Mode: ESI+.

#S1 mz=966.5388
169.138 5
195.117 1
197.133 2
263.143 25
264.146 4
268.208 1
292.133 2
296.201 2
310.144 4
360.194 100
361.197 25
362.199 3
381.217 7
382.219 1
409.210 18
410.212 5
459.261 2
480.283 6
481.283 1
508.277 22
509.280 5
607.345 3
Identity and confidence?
Best ion formula, uncertain: C48H72N9O12+. A better scan would help confirm this. Confidence 0.65. Eluted at 4.1 min.

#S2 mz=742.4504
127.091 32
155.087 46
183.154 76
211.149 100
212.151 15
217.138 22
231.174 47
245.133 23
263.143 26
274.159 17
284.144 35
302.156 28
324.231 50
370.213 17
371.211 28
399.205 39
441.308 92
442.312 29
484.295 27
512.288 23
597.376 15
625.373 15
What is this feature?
Likely formula C38H59N7O8 ([M+H]+, ion C38H60N7O8+). A better scan would help confirm this. Confidence 0.79. Eluted at 4.2 min.
Peak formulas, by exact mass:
  155.087 = C12H11+
  211.149 = C16H19+
  245.133 = C19H17+
Chance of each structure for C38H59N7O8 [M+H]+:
  30% CCC(C)C(NC(=O)C(NC(=O)C1CCCN1C(=O)C(Cc1ccccc1)NC(=O)C1CCCN1C(=O)CN)C(C)CC)C(=O)NC(C(=O)O)C(C)C
  9% CCC(C)C(NC(=O)C1CCCN1C(=O)C(Cc1ccccc1)NC(=O)C1CCCN1C(=O)CN)C(=O)NC(CC(C)C)C(=O)NC(C(=O)O)C(C)C
  61% something else

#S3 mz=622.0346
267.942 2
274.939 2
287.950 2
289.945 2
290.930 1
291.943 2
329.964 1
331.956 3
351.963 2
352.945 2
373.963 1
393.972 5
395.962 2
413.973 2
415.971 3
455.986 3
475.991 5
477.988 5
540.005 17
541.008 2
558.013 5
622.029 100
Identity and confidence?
Likely inorganic or metal-containing ion. A better scan would help confirm this. Confidence 0.74. Eluted at 5.5 min.

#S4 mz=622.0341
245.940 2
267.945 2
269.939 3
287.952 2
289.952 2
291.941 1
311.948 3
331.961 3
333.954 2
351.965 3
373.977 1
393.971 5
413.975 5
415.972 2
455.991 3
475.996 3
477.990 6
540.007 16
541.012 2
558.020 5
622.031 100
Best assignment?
Likely inorganic or metal-containing ion. A better scan would help confirm this. Confidence 0.75. Eluted at 6.2 min.

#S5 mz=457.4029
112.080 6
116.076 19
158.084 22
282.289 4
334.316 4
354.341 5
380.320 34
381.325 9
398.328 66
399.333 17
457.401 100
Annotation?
Best ion formula, uncertain: C26H53N2O4+. A better scan would help confirm this. Confidence 0.87. Eluted at 6.9 min.
Peak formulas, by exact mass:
  354.341 = C22H44NO2+
  380.320 = C23H42NO3+ (C3H11NO lost)
  398.328 = C23H44NO4+ (C3H9N lost)
  457.401 = C26H53N2O4+ (precursor)

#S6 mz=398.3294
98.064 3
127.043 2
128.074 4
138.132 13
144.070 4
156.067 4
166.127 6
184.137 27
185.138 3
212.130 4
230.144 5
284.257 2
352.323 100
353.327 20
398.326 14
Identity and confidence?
Best ion formula, uncertain: C23H44NO4+. Confidence 0.75. Eluted at 7.2 min.
Peak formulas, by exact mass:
  156.067 = C7H10NO3+
  352.323 = C22H42NO2+ (CH2O2 lost)
  398.326 = C23H44NO4+ (precursor)

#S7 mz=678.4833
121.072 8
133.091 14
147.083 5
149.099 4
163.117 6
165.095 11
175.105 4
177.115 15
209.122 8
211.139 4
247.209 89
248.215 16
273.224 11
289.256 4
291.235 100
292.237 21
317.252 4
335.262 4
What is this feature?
Best ion formula, uncertain: C35H68NO11+. A better scan would help confirm this. Confidence 0.72. Eluted at 7.6 min.
Peak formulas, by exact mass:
  247.209 = C17H27O+
  273.224 = C19H29O+
  289.256 = C20H33O+
  291.235 = C19H31O2+
  335.262 = C21H35O3+
Chance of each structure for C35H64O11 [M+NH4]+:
  17% CCCCCCCCCc1ccc(OCCOCCOCCOCCOCCOCCOCCOCCOCCOCCO)cc1
  10% CCCCCCC(C)(C)c1ccc(OCCOCCOCCOCCOCCOCCOCCOCCOCCOCCO)cc1
  73% something else

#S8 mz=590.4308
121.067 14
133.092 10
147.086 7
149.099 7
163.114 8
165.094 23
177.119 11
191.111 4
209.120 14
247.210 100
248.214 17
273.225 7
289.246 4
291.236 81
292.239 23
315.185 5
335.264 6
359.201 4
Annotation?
Tentatively CCCCCCCCCc1ccc(OCCOCCOCCOCCOCCOCCOCCOCCO)cc1 (C31H56O9, [M+NH4]+). Confidence 0.64. Eluted at 7.6 min.
Peak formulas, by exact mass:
  149.099 = C10H13O+
  163.114 = C11H15O+
  165.094 = C10H13O2+
  209.120 = C12H17O3+
  247.210 = C17H27O+
  273.225 = C19H29O+
  291.236 = C19H31O2+
Chance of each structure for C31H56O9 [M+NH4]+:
  64% CCCCCCCCCc1ccc(OCCOCCOCCOCCOCCOCCOCCOCCO)cc1
  3% CCCCC(CCCC)c1ccc(OCCOCCOCCOCCOCCOCCOCCOCCO)cc1
  33% something else

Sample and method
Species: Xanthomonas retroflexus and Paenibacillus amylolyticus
Instrument: microTOF LC
This injection: extract: pooled methanol, butanol and ethyl acetate; medium: 50% tryptic soy agar; treatment: co-culture interaction zone; time: 24 h
Project: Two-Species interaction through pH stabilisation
